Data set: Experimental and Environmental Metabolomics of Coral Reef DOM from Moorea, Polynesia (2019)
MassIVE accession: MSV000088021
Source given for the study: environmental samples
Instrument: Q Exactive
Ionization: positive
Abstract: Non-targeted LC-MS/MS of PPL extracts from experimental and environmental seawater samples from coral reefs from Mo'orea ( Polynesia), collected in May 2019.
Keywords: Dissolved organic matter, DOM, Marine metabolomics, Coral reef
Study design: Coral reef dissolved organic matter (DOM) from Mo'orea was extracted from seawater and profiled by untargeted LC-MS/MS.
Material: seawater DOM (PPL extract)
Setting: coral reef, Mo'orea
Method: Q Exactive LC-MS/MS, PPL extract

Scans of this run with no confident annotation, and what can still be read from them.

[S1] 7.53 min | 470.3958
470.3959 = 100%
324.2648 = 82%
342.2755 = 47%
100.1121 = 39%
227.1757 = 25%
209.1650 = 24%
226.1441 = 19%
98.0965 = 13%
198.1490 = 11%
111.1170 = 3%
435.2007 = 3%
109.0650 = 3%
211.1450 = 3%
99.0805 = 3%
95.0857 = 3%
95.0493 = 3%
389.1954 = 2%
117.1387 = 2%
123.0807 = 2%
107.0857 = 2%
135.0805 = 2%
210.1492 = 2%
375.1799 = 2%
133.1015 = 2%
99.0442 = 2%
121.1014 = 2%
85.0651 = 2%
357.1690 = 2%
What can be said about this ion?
Low-mass fragments fit 100.1121 C6H14N+, 98.0965 C6H12N+. Candidate ion formulas, none certain: C26H52N3O4+ 0.27. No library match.

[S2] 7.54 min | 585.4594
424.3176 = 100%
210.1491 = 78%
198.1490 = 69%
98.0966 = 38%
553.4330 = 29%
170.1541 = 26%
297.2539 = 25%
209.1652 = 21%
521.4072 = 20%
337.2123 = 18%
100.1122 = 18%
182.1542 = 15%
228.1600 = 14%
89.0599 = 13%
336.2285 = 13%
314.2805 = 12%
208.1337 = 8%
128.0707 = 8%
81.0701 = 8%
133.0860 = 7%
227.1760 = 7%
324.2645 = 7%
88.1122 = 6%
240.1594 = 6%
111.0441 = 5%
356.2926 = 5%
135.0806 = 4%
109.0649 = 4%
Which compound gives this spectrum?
Mass differences fit CH4O to 553.4330. Low-mass fragments fit 170.1541 C10H20NO+, 133.0860 C6H13O3+, 128.0707 C6H10NO2+, 111.0441 C6H7O2+, 100.1122 C6H14N+, 98.0966 C6H12N+, 89.0599 C4H9O2+, 88.1122 C5H14N+, 81.0701 C6H9+. Candidate ion formulas, none certain: C31H61N4O6+ 0.25. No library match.

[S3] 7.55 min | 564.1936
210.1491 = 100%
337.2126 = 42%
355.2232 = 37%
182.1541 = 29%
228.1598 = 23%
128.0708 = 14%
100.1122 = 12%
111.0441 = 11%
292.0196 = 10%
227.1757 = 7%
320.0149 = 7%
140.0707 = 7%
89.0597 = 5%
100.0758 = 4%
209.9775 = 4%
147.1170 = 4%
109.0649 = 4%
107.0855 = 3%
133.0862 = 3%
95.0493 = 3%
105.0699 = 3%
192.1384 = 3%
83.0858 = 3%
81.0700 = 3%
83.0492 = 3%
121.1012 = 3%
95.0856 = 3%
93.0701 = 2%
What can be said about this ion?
Low-mass fragments fit 140.0707 C7H10NO2+, 128.0708 C6H10NO2+, 111.0441 C6H7O2+, 100.1122 C6H14N+. Formula: undetermined. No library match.

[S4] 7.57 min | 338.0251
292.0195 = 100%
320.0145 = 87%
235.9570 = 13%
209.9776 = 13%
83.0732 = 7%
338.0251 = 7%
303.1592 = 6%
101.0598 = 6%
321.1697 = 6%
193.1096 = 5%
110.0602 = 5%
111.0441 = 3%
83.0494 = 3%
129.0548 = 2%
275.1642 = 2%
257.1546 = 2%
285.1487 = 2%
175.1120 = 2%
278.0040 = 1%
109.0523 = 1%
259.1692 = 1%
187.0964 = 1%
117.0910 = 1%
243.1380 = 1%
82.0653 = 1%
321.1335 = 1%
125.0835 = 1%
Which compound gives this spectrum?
Mass differences fit H2O to 320.0145, CH2O2 to 292.0195. Candidate ion formulas, none certain: C15H13ClNO4S+ 0.56. Top candidate: [M+H]+ of C15H12ClNO4S. Assuming C15H13ClNO4S+: main product ions: 320.0145 C15H11ClNO3S+, 292.0195 C14H11ClNO2S+, 209.9776 C9H5ClNOS+, 110.0602 C6H8NO+, 101.0598 C5H9O2+. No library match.

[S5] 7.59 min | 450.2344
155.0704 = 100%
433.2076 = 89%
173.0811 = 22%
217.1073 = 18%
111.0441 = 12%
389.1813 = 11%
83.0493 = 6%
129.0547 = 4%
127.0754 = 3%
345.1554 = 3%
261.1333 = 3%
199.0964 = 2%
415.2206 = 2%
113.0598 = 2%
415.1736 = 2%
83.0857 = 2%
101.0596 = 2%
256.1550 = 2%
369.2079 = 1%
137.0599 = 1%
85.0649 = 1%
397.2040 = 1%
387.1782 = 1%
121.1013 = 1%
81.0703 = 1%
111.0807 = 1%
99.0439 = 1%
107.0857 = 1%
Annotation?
Likely 1,4,7,14,17,20-hexaoxacyclohexacosane-8,13,21,26-tetrone, O=C1CCCCC(=O)OCCOCCOC(=O)CCCCC(=O)OCCOCCO1 (C20H32O10, [M+NH4]+). Class: Carboxylic acids and derivatives.
Chance of each structure for C20H32O10 [M+NH4]+: 72% 1,4,7,14,17,20-hexaoxacyclohexacosane-8,13,21,26-tetrone, O=C1CCCCC(=O)OCCOCCOC(=O)CCCCC(=O)OCCOCCO1 | 28% none of these
Assigned peaks: 433.2076 = C20H33O10+ | 389.1813 = C18H29O9+ | 217.1073 = C10H17O5+ | 173.0811 = C8H13O4+ | 155.0704 = C8H11O3+ | 111.0441 = C6H7O2+ | 83.0493 = C5H7O+

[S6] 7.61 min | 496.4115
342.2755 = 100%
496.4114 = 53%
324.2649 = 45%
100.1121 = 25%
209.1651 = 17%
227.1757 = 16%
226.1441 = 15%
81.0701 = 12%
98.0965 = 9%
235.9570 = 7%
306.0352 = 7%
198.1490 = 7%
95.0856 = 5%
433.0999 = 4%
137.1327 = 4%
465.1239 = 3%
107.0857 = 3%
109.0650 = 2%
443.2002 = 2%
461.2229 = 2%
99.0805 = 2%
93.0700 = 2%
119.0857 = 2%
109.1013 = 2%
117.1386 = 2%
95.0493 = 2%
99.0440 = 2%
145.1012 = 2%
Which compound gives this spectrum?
Best ion formula, uncertain: C28H54N3O4+.
Assigned peaks: 496.4114 = C28H54N3O4+ (precursor) | 342.2755 = C18H36N3O3+ | 324.2649 = C18H34N3O2+ | 227.1757 = C12H23N2O2+ | 226.1441 = C12H20NO3+ | 209.1651 = C12H21N2O+ | 198.1490 = C11H20NO2+ | 100.1121 = C6H14N+ | 98.0965 = C6H12N+ | 95.0856 = C7H11+ | 81.0701 = C6H9+

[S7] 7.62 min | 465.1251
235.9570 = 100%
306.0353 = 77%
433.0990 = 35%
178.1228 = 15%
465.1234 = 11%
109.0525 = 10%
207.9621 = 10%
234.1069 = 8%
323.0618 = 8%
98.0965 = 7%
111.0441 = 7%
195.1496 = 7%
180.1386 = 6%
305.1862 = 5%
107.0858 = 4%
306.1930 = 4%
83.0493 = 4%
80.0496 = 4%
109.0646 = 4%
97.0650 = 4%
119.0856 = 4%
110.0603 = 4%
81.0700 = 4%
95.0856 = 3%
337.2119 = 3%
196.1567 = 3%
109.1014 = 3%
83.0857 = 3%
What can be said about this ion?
Mass differences fit CH4O to 433.0990. Low-mass fragments fit 111.0441 C6H7O2+, 98.0965 C6H12N+. Candidate ion formulas, none certain: C22H26ClN2O5S+ 0.10. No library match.

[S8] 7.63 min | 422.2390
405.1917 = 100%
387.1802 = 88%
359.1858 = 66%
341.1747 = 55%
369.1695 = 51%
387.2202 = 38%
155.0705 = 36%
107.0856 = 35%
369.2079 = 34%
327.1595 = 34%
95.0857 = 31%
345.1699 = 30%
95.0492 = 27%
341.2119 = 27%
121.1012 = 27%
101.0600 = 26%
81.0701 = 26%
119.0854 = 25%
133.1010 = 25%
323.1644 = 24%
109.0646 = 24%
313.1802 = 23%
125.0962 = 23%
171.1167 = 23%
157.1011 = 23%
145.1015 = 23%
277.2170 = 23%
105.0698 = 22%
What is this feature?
Best ion formula, uncertain: C19H36NO9+. Another ion of the same compound would help confirm this. Much of the strong signal is not assigned to this ion.

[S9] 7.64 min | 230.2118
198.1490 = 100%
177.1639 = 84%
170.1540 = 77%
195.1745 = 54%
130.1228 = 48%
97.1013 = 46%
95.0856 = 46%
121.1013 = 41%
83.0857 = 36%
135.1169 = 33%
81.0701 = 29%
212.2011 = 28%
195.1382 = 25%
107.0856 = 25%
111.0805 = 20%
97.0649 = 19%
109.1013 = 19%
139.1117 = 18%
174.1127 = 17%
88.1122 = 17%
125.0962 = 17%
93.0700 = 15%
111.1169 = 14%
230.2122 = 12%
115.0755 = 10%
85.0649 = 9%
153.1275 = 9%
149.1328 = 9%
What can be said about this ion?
C13H28NO2+; most likely C13H27NO2 as [M+H]+. No structure assigned. Class: Fatty Acyls.
Chance of each structure for C13H27NO2 [M+H]+: 7% NC(=O)CCCCCCCCCCCCO (in silico) | 5% 13-amino-tridecanoic acid, NCCCCCCCCCCCCC(=O)O | 5% 12-aminotridecanoic acid, CC(N)CCCCCCCCCCC(=O)O | 83% none of these
Assigned peaks: 230.2122 = C13H28NO2+ (precursor) | 212.2011 = C13H26NO+ | 195.1745 = C13H23O+ | 177.1639 = C13H21+ | 170.1540 = C10H20NO+ | 153.1275 = C10H17O+ | 149.1328 = C11H17+ | 135.1169 = C10H15+ | 130.1228 = C7H16NO+ | 125.0962 = C8H13O+ | 121.1013 = C9H13+ | 115.0755 = C6H11O2+ | 111.1169 = C8H15+ | 111.0805 = C7H11O+ | 109.1013 = C8H13+ | 107.0856 = C8H11+ | 97.1013 = C7H13+ | 97.0649 = C6H9O+ | 95.0856 = C7H11+ | 93.0700 = C7H9+ | 88.1122 = C5H14N+ | 85.0649 = C5H9O+ | 83.0857 = C6H11+ | 81.0701 = C6H9+

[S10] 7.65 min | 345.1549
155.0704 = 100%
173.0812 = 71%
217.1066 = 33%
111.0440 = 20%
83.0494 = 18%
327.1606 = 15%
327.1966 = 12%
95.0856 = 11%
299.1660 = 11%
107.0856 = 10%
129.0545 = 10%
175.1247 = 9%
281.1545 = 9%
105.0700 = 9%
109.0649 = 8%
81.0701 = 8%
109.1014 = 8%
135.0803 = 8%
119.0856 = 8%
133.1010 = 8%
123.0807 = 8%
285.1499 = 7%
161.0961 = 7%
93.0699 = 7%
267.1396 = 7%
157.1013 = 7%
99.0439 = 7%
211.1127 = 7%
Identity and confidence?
The ion at 173.0812 would be the monomer if this is a proton-bound dimer. Candidate ion formulas, none certain: C16H25O8+ 0.68. Top candidate: [M+H]+ of C16H24O8. Assuming C16H25O8+: fragment formulas: 217.1066 C10H17O5+, 211.1127 C15H15O+, 173.0812 C8H13O4+, 161.0961 C11H13O+, 157.1013 C12H13+, 155.0704 C8H11O3+, 135.0803 C9H11O+, 133.1010 C10H13+, 129.0545 C6H9O3+, 123.0807 C8H11O+, 119.0856 C9H11+, 111.0440 C6H7O2+, 109.1014 C8H13+, 109.0649 C7H9O+, 107.0856 C8H11+, 105.0700 C8H9+, 99.0439 C5H7O2+, 95.0856 C7H11+, 93.0699 C7H9+, 83.0494 C5H7O+, 81.0701 C6H9+. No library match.

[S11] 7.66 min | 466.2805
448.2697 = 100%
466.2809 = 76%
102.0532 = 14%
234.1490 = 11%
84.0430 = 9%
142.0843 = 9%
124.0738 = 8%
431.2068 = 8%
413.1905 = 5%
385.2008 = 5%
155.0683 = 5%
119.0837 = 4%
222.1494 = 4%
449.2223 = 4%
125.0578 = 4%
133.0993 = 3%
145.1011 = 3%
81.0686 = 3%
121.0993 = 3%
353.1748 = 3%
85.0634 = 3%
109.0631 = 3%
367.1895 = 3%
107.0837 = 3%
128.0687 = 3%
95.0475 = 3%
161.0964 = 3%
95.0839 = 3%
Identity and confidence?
Ion formula C25H40NO7+; adduct and structure open. This scan alone may not settle the call.
Assigned peaks: 466.2809 = C25H40NO7+ (precursor) | 448.2697 = C25H38NO6+ | 385.2008 = C23H29O5+ | 234.1490 = C14H20NO2+ | 222.1494 = C13H20NO2+

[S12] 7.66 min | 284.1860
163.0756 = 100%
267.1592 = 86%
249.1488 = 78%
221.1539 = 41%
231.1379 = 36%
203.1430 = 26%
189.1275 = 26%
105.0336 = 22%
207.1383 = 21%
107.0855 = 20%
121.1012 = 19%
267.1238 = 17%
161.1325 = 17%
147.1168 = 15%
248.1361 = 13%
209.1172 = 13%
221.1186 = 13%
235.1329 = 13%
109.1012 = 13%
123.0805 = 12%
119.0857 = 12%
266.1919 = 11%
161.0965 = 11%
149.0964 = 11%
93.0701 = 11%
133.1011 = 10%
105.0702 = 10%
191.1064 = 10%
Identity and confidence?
C15H26NO4+; most likely C15H22O4 as [M+NH4]+. No structure assigned.
Assigned peaks: 267.1592 = C15H23O4+ | 249.1488 = C15H21O3+ | 235.1329 = C14H19O3+ | 231.1379 = C15H19O2+ | 221.1539 = C14H21O2+ | 209.1172 = C12H17O3+ | 207.1383 = C13H19O2+ | 203.1430 = C14H19O+ | 191.1064 = C12H15O2+ | 189.1275 = C13H17O+ | 161.1325 = C12H17+ | 149.0964 = C10H13O+ | 147.1168 = C11H15+ | 133.1011 = C10H13+ | 123.0805 = C8H11O+ | 121.1012 = C9H13+ | 119.0857 = C9H11+ | 109.1012 = C8H13+ | 107.0855 = C8H11+ | 105.0702 = C8H9+ | 105.0336 = C7H5O+ | 93.0701 = C7H9+

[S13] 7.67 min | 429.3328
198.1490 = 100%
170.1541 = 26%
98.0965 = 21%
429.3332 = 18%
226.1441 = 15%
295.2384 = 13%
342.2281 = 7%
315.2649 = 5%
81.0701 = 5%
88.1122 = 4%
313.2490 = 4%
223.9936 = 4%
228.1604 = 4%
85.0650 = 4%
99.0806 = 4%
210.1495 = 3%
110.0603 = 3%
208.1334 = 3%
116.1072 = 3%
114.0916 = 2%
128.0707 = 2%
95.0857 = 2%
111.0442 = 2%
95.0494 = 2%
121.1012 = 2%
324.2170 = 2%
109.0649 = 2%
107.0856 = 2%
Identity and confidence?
Candidate ion formulas, none certain: C23H45N2O5+ 0.77. Top candidate: [M+H]+ of C23H44N2O5. Assuming C23H45N2O5+: main product ions: 342.2281 C18H32NO5+, 315.2649 C17H35N2O3+, 313.2490 C17H33N2O3+, 295.2384 C17H31N2O2+, 228.1604 C12H22NO3+, 226.1441 C12H20NO3+, 198.1490 C11H20NO2+, 170.1541 C10H20NO+, 98.0965 C6H12N+, 88.1122 C5H14N+, 81.0701 C6H9+. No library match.

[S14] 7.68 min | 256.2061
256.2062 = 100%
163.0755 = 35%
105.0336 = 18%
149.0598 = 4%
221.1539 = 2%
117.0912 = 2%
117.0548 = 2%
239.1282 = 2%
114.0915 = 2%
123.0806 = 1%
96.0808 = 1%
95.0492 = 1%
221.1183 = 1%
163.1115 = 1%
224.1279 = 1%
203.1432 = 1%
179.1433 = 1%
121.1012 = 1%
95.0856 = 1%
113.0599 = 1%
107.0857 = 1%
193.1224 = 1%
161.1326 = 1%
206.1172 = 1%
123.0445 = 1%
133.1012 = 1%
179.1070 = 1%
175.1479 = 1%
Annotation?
Best ion formula, uncertain: C18H26N+. Possibly formed in the source.

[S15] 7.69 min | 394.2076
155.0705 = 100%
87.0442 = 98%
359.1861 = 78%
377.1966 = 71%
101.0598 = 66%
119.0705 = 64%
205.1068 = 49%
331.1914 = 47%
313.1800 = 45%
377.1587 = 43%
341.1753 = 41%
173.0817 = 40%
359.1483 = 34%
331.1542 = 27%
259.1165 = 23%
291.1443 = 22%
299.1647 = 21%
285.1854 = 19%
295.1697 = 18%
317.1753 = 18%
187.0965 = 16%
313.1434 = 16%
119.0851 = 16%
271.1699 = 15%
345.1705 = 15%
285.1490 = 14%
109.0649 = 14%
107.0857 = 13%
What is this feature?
C17H32NO9+; most likely C17H28O9 as [M+NH4]+. No structure assigned. This scan alone may not settle the call.
Assigned peaks: 291.1443 = C13H23O7+ | 205.1068 = C9H17O5+ | 187.0965 = C9H15O4+ | 173.0817 = C8H13O4+ | 155.0705 = C8H11O3+ | 119.0851 = C9H11+ | 119.0705 = C5H11O3+ | 109.0649 = C7H9O+ | 107.0857 = C8H11+ | 101.0598 = C5H9O2+ | 87.0442 = C4H7O2+
